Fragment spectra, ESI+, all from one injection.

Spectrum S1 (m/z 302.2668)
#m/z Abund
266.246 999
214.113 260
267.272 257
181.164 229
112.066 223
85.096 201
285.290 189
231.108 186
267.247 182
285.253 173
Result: Tentative composition C17H36NO3+. This scan alone may not settle the call. Some main peaks are unassigned, so the spectrum may be mixed. It comes off at 4.7 min.

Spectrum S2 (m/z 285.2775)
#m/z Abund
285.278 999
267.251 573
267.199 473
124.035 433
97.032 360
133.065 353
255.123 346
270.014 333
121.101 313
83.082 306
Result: Tentative composition C18H37O2+. This scan alone may not settle the call. Some main peaks are unassigned, so the spectrum may be mixed. It comes off at 4.7 min.

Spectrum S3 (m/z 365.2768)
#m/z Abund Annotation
365.277 999 C19H38N2NaO3+ (precursor)
307.271 214 C17H36N2NaO+
262.214 125
126.052 121 C4H9NNaO2+
240.232 118 C15H30NO+
308.276 48
241.234 44
263.217 19
178.830 19
335.155 16
Result: Lauramidopropyl betaine, CCCCCCCCCCCC(=O)NCCC[N+](C)(C)CC(=O)[O-] or a close isomer (C19H38N2O3, [M+Na]+). This scan alone may not settle the call. Confidence 0.93. It comes off at 4.8 min.
Structure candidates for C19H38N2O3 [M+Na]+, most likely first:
- Lauramidopropyl betaine, CCCCCCCCCCCC(=O)NCCC[N+](C)(C)CC(=O)[O-], p=0.93
- none of these, p=0.07

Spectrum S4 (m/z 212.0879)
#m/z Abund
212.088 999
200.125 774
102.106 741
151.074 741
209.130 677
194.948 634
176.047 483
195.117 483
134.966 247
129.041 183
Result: Tentative composition C8H15NNaO4+. This ion alone may not settle the call. It comes off at 4.8 min.

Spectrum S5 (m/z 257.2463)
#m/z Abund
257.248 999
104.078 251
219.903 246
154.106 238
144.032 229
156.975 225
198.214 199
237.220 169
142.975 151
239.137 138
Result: Tentative composition C16H33O2+. This scan alone may not settle the call. Some main peaks are unassigned, so the spectrum may be mixed. It comes off at 4.8 min.

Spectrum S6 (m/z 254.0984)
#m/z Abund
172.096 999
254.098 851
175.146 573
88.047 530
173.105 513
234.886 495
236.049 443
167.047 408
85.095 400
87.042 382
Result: No annotation. It comes off at 4.9 min.

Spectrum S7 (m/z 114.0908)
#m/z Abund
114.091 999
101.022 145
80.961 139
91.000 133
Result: Tentative composition C6H12NO+. It comes off at 4.9 min.

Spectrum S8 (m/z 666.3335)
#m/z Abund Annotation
155.070 999 C8H11O3+
666.333 988 C30H52NO15+ (precursor)
649.308 917 C30H49O15+
217.107 654 C10H17O5+
156.072 560
605.271 478
173.080 348 C8H13O4+
433.205 258 C20H33O10+
132.884 218
650.315 209
Result: Ion formula C30H52NO15+; adduct and structure open. Likely class: Carboxylic acids and derivatives. This scan alone may not settle the call. Confidence 0.94. It comes off at 5.0 min.

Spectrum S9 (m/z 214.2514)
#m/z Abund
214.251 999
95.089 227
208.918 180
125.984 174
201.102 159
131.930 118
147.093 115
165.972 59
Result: Tentative composition C14H32N+. This scan alone may not settle the call. It comes off at 5.1 min.

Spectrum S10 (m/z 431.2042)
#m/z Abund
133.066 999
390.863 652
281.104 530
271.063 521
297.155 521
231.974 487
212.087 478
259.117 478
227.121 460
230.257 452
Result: Tentative composition C24H31O7+. This scan alone may not settle the call. Some main peaks are unassigned, so the spectrum may be mixed. It comes off at 5.1 min.

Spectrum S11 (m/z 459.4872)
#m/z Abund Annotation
230.247 999 C14H32NO+
459.485 283 C28H63N2O2+ (precursor)
231.251 187
230.291 59
184.095 33
212.233 28
450.503 27
214.253 26
266.942 25
457.262 24
Result: Tentative composition C28H63N2O2+. This scan alone may not settle the call. Confidence 0.77. It comes off at 5.1 min.

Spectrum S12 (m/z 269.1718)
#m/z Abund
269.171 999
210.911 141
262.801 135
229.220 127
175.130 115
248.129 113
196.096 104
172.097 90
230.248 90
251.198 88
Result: Ion formula C13H26NaO4+; adduct and structure open. This ion alone may not settle the call. It comes off at 5.2 min.

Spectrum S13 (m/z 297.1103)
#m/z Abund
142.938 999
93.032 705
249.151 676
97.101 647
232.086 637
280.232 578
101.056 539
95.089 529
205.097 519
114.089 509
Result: Low-mass fragments fit 97.101 C7H13+. It comes off at 5.2 min.

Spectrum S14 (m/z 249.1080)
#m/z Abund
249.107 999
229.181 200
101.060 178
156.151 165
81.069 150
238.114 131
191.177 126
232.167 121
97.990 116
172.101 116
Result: Tentative composition C12H18NaO4+. This ion alone may not settle the call. It comes off at 5.2 min.

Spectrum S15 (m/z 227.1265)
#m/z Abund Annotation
83.085 999 C6H11+
227.124 176
155.105 174
143.954 86
84.103 74
159.081 69 C11H11O+
191.174 69
208.938 68
175.156 49
192.813 22
Result: Likely formula C12H18O4 ([M+H]+, ion C12H19O4+). This scan alone may not settle the call. Confidence 0.76. It comes off at 5.3 min.
Structure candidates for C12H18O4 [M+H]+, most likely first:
- 1,6-Bis(acryloyloxy)hexane, C=CC(=O)OCCCCCCOC(=O)C=C, p=0.11
- (3-methyl-5-prop-2-enoyloxypentyl) prop-2-enoate, C=CC(=O)OCCC(C)CCOC(=O)C=C, p=0.05
- none of these, p=0.84

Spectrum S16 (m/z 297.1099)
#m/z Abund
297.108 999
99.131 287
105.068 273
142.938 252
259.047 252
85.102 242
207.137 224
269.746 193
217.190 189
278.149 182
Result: Low-mass fragments fit 85.102 C6H13+. It comes off at 5.3 min.

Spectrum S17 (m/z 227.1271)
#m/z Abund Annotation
83.086 999 C6H11+
155.106 304 C9H15O2+
218.040 154
171.990 148
149.059 131 C9H9O2+
181.097 128
85.063 126 C5H9O+
149.132 106 C11H17+
227.126 103 C12H19O4+ (precursor)
143.958 98
Result: Tentative composition C12H19O4+. Confidence 0.52. It comes off at 5.3 min.
Structure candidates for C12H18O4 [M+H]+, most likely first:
- 1,6-Bis(acryloyloxy)hexane, C=CC(=O)OCCCCCCOC(=O)C=C, p=0.20
- (3-methyl-5-prop-2-enoyloxypentyl) prop-2-enoate, C=CC(=O)OCCC(C)CCOC(=O)C=C, p=0.03
- none of these, p=0.77

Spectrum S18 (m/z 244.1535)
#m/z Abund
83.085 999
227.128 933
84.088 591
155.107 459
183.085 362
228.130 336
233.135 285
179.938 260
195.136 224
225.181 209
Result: Tentative composition C12H22NO4+. It comes off at 5.3 min.

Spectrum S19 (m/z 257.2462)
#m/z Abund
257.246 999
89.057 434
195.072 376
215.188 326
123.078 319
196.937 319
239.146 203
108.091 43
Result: Tentative composition C16H33O2+. This scan alone may not settle the call. Some main peaks are unassigned, so the spectrum may be mixed. It comes off at 5.3 min.

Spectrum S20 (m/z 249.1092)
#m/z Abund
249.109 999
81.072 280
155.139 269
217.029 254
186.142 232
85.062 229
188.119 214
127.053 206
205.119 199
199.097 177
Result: Tentative composition C12H18NaO4+. This ion alone may not settle the call. It comes off at 5.3 min.

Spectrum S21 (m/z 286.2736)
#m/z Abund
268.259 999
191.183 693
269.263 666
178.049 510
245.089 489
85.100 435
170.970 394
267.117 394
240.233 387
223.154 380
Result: Tentative composition C17H36NO2+. Some main peaks are unassigned, so the spectrum may be mixed. It comes off at 5.4 min.

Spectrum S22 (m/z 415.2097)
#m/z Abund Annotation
119.085 999 C9H11+
135.079 187 C9H11O+
120.088 131
415.213 93 C24H31O6+ (precursor)
268.260 86
136.083 68
165.135 60
412.811 58
111.044 56 C6H7O2+
229.052 55
Result: Likely formula C24H30O6 ([M+H]+, ion C24H31O6+). This scan alone may not settle the call. Confidence 0.78. It comes off at 5.4 min.

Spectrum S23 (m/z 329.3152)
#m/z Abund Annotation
268.261 999 C17H34NO+
329.315 500 C19H41N2O2+ (precursor)
269.266 195
268.331 104
211.133 78
182.781 68
296.221 67
304.285 65
288.894 62
249.007 61
Result: Likely formula C19H40N2O2 ([M+H]+, ion C19H41N2O2+). This scan alone may not settle the call. Confidence 0.85. It comes off at 5.4 min.
Structure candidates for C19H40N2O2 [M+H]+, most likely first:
- N,N-dimethyl-3-(tetradecanoylamino)propan-1-amine oxide, CCCCCCCCCCCCCC(=O)NCCC[N+](C)(C)[O-], p=0.24
- 6-(2-hydroxyethylamino)-N-undecylhexanamide, CCCCCCCCCCCNC(=O)CCCCCNCCO, p=0.03
- none of these, p=0.73

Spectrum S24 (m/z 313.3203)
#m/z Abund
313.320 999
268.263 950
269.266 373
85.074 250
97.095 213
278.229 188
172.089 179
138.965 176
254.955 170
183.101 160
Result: Tentative composition C19H41N2O+. This scan alone may not settle the call. Some main peaks are unassigned, so the spectrum may be mixed. It comes off at 5.4 min.

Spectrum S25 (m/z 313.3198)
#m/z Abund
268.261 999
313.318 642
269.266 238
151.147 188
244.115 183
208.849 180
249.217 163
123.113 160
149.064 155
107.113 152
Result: Tentative composition C19H41N2O+. Some main peaks are unassigned, so the spectrum may be mixed. It comes off at 5.5 min.

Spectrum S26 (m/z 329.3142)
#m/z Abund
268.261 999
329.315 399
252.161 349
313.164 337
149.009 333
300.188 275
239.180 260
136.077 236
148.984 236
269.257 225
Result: Ion formula C19H41N2O2+; adduct and structure open. This scan alone may not settle the call. Some main peaks are unassigned, so the spectrum may be mixed. It comes off at 5.5 min.

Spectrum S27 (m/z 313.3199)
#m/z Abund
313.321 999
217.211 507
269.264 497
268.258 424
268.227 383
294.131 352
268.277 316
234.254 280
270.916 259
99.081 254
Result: Tentative composition C19H41N2O+. This scan alone may not settle the call. Some main peaks are unassigned, so the spectrum may be mixed. It comes off at 5.5 min.

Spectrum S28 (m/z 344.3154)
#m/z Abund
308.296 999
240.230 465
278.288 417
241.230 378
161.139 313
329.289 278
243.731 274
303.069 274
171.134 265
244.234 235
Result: Tentative composition C20H42NO3+. Some main peaks are unassigned, so the spectrum may be mixed. It comes off at 5.5 min.

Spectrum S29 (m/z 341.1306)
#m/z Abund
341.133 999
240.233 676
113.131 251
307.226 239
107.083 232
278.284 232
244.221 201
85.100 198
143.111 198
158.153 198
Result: Low-mass fragments fit 113.131 C8H17+, 85.100 C6H13+. It comes off at 5.6 min.

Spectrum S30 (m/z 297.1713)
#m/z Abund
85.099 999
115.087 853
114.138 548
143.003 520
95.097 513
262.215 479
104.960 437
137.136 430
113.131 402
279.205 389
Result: Low-mass fragments fit 115.087 C5H11N2O+, 113.131 C8H17+. It comes off at 5.6 min.

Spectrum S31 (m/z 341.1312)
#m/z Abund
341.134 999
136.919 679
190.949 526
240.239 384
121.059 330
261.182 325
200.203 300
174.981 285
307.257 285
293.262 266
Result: No annotation. It comes off at 5.6 min.

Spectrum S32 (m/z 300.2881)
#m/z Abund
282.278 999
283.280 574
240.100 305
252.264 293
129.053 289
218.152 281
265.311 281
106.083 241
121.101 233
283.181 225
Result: Ion formula C18H38NO2+; adduct and structure open. Some main peaks are unassigned, so the spectrum may be mixed. It comes off at 5.6 min.

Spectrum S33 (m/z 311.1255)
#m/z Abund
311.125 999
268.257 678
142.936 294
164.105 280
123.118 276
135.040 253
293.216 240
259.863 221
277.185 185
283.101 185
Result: Tentative composition C19H19O4+. This spectrum alone may not be enough to confirm it. Some main peaks are unassigned, so the spectrum may be mixed. It comes off at 5.6 min.

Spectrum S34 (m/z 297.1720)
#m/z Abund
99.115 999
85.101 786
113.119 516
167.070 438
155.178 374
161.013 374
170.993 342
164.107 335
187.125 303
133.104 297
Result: Low-mass fragments fit 155.178 C11H23+, 99.115 C7H15+, 85.101 C6H13+. It comes off at 5.7 min.

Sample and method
Organism: Homo sapiens
Acquired on: maXis
Study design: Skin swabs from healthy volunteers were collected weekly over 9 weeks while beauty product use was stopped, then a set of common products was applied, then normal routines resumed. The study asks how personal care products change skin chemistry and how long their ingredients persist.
Method: C18 positive ESI, maXis Q-TOF
Treatment: personal products before study
Clinical group: healthy
Time: week 0
Material: skin swab, Face
Project: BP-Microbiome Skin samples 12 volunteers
